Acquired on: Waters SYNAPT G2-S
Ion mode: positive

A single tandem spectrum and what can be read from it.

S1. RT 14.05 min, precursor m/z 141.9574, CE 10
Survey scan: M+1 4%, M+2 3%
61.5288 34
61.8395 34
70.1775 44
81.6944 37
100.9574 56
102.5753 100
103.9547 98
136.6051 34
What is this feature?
Likely inorganic or metal-containing ion. A better scan would help confirm this. (p = 0.74)
